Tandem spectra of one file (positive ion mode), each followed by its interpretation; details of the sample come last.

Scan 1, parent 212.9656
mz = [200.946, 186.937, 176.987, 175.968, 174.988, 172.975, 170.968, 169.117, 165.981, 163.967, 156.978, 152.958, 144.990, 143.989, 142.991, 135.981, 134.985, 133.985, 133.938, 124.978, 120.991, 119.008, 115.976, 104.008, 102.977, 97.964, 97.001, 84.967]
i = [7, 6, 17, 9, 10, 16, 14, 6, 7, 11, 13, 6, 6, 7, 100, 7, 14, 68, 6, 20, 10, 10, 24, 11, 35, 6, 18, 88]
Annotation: Likely inorganic or metal-containing ion. Elutes at 46 s.

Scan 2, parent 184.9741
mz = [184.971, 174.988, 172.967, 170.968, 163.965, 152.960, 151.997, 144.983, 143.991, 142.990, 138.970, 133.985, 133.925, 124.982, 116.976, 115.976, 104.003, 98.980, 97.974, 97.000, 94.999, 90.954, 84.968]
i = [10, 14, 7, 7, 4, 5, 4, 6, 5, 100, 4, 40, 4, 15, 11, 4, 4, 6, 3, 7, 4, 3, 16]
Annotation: Likely inorganic or metal-containing ion. Elutes at 52 s.

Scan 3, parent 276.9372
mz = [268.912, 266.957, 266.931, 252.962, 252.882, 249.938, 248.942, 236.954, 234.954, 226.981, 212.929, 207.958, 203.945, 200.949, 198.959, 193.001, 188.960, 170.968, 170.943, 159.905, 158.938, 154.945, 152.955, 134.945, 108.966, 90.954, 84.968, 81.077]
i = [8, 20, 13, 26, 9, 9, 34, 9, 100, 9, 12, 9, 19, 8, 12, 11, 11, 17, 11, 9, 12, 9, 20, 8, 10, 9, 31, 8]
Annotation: Likely inorganic or metal-containing ion. This scan alone may not settle the call. Elutes at 55 s.

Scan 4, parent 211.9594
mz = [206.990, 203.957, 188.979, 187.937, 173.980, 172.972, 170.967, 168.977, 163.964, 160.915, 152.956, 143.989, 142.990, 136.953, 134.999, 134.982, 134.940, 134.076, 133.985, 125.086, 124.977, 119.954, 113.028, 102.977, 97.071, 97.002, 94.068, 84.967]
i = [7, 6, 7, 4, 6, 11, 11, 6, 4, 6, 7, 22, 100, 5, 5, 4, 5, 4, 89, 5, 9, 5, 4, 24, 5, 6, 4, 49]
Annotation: Likely inorganic or metal-containing ion. Elutes at 56 s.

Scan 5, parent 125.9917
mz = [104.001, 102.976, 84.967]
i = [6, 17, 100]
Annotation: Likely inorganic or metal-containing ion. Elutes at 59 s.

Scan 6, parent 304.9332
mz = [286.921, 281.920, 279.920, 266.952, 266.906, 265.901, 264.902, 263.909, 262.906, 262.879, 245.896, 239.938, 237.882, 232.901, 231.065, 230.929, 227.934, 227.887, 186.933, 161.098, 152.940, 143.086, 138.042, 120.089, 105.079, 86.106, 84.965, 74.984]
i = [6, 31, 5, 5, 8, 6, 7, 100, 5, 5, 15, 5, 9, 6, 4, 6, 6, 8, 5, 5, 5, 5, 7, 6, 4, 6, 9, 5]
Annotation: Likely inorganic or metal-containing ion. This scan alone may not settle the call. Elutes at 59 s.

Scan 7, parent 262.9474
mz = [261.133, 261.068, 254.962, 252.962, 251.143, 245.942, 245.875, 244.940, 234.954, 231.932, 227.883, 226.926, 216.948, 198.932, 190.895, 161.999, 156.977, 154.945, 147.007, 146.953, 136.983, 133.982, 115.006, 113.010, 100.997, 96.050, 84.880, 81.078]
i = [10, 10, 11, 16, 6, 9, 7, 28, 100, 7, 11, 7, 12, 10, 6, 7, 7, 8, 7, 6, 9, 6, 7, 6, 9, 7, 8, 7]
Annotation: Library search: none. No confident formula. Neutral losses: H2O to 244.940, CO to 234.954, CH2O2 + H2O to 198.932. Elutes at 59 s.

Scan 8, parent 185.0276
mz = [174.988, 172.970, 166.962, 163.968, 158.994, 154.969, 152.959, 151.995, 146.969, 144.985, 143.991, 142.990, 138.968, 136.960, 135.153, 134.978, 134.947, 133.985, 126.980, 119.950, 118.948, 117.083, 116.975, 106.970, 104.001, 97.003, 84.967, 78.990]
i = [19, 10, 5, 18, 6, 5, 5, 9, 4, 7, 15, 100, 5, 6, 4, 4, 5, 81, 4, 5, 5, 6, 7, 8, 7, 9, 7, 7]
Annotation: Likely inorganic or metal-containing ion. Elutes at 61 s.

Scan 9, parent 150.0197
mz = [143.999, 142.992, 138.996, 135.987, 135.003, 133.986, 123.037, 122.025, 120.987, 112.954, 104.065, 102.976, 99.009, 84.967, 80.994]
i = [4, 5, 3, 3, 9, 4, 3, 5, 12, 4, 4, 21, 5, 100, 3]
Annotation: Likely inorganic or metal-containing ion. Elutes at 64 s.

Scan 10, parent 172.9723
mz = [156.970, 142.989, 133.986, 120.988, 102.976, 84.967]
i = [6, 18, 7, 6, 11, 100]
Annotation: Likely inorganic or metal-containing ion. Elutes at 68 s.

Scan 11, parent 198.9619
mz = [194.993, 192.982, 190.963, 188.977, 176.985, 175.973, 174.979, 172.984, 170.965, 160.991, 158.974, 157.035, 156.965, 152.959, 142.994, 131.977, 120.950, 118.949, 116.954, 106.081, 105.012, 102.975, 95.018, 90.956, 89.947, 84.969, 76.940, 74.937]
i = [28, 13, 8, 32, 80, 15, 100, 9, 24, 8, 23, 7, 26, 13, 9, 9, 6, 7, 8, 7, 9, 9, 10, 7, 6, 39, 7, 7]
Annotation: Likely inorganic or metal-containing ion. This scan alone may not settle the call. Elutes at 73 s.

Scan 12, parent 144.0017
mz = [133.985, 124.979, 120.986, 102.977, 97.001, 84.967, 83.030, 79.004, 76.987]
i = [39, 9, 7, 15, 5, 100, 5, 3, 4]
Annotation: Likely inorganic or metal-containing ion. Elutes at 74 s.

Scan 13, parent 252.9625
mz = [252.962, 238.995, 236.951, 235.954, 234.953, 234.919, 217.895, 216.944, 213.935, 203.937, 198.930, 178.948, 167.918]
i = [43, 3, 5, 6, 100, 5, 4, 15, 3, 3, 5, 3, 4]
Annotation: Likely inorganic or metal-containing ion. Elutes at 76 s.

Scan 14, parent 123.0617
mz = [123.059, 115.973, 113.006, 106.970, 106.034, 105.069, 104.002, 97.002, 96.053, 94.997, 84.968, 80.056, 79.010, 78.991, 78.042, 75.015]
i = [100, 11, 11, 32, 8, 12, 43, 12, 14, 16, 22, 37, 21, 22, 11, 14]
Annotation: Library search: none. No confident formula. Neutral losses: HNCO to 80.056, CH3NO to 78.042. Elutes at 83 s.

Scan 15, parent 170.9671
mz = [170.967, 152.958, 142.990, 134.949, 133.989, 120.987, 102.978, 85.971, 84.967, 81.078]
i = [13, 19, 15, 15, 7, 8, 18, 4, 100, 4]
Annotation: Likely inorganic or metal-containing ion. Elutes at 84 s.

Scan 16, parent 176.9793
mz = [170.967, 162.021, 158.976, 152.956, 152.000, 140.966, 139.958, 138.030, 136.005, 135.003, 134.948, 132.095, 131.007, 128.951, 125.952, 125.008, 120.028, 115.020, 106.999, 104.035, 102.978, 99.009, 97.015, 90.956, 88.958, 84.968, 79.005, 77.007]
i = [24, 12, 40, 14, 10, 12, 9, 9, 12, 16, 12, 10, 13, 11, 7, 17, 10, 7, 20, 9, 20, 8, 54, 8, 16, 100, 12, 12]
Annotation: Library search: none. No confident formula. Elutes at 84 s.

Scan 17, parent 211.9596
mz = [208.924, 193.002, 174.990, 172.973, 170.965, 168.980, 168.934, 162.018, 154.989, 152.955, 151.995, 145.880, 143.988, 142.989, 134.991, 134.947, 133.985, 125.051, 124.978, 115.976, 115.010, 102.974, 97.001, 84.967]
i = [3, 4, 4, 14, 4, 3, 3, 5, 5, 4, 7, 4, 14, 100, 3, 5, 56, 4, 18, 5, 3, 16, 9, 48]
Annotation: Likely inorganic or metal-containing ion. Elutes at 85 s.

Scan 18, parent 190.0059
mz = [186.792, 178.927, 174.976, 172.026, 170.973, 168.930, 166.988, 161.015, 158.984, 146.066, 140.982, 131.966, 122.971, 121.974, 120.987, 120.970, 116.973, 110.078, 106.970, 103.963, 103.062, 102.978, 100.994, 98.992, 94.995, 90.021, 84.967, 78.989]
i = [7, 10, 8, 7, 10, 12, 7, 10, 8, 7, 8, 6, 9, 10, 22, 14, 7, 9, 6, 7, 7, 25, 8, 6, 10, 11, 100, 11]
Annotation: Likely inorganic or metal-containing ion. This scan alone may not settle the call. Elutes at 89 s.

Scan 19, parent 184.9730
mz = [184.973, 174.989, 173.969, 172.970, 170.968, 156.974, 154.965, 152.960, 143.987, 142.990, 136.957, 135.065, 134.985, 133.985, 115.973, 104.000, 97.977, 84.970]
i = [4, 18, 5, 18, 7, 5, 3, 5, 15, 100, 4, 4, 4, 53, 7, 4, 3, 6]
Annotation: Likely inorganic or metal-containing ion. Elutes at 89 s.

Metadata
Organism: Mus musculus
Instrument: impact
Study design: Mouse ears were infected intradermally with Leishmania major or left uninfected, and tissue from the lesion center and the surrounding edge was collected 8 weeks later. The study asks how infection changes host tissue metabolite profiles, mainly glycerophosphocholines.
Extract: organic (dichloromethane:methanol 3:1)
Time: 8 weeks post-infection
Treatment: uninfected control
Material: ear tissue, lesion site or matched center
Title: Leishmania major ear infection Apr 2017
